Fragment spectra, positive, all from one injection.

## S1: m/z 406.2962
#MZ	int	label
81.0697	13	C6H9+
93.0699	14	C7H9+
95.0855	12	C7H11+
107.0856	10	C8H11+
119.0854	8	C9H11+
121.1012	8	C9H13+
137.0597	9	C8H9O2+
149.0598	24	C9H9O2+
157.1012	7	C12H13+
161.0599	24	C10H9O2+
181.0496	8	C9H9O4+
195.0649	18	C10H11O4+
203.0698	18	C12H11O3+
253.0858	12
285.1122	15
311.0909	17
327.1232	22
345.1339	12
353.0987	8
371.1114	39
388.2843	35	C24H38NO3+ loss of H2O
406.2967	100	C24H40NO4+ precursor
Call: Best ion formula, uncertain: C24H40NO4+. The call may need more than this one scan. Estimated probability 0.68. It comes off at 4.8 min.

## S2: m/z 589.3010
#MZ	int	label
86.0964	8	C5H12N+
120.0810	4	C8H10N+
136.0756	16	C8H10NO+
164.0707	18	C9H10NO2+
180.1019	3
211.1228	7	C14H15N2+
225.1384	6	C15H17N2+
283.1432	5	C17H19N2O2+
343.1646	100	C19H23N2O4+
344.1734	3
360.2253	4
464.2170	7	C26H30N3O5+ loss of C7H11NO
465.2244	4
589.3013	53	C33H41N4O6+ precursor
Call: Tentatively C=CC1=C(C)C(CC2=NC(=Cc3[nH]c(CC4NC(=O)C(C)=C4CC)c(C)c3CCC(=O)O)C(CCC(=O)O)=C2C)NC1=O (C33H40N4O6, [M+H]+). Class: Tetrapyrroles and derivatives. Estimated probability 0.63. It comes off at 4.8 min.
Chance of each structure for C33H40N4O6 [M+H]+: C=CC1=C(C)C(CC2=NC(=Cc3[nH]c(CC4NC(=O)C(C)=C4CC)c(C)c3CCC(=O)O)C(CCC(=O)O)=C2C)NC1=O, p=0.63 | other, p=0.37

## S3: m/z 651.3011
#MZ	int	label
136.0756	10	C8H10NO+
140.0701	28	C7H10NO2+
166.0862	34	C9H12NO2+
174.0551	11	C10H8NO2+
176.0706	11	C10H10NO2+
263.1171	11	C17H15N2O+
265.1322	18	C17H17N2O+
279.1118	41	C17H15N2O2+
297.1233	27	C17H17N2O3+
307.1645	11	C16H23N2O4+
309.1225	31	C18H17N2O3+
310.1313	16	C18H18N2O3+•
337.1177	46	C19H17N2O4+
338.1258	12	C19H18N2O4+•
339.1322	25	C19H19N2O4+
369.1435	12	C20H21N2O5+
371.1597	15	C20H23N2O5+
385.1377	13	C20H21N2O6+
478.1958	33	C26H28N3O6+ loss of C8H15NO3
510.2223	32	C27H32N3O7+ loss of C7H11NO2
601.2615	18
619.2755	100	C33H39N4O8+ loss of CH4O
Call: Ion C34H43N4O9+, likely [M+H]+ of C34H42N4O9; structure open. Estimated probability 0.80. It comes off at 4.8 min.
Chance of each structure for C34H42N4O9 [M+H]+: COC(=O)C1C(=O)c2c([nH]c(CC3NC(=O)C(C)=C3CCO)c2C)C1c1[nH]c(CC2NC(=O)C(CCO)=C2C)c(C)c1CCC(=O)O (in silico), p=0.06 | COC(=O)C1C(=O)c2c([nH]c(Cc3[nH]c(C=O)c(C)c3CCO)c2C)C1c1[nH]c(CC2NC(=O)C(CO)C2C)c(C)c1CCC(=O)O (in silico), p=0.04 | other, p=0.90

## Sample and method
Source: Mus musculus
Acquired on: Q Exactive
Material: feces
Extract: 70% methanol
Genotype: heterozygous Baat knockout
Dataset: BAAT knockout mouse metabolome
MassIVE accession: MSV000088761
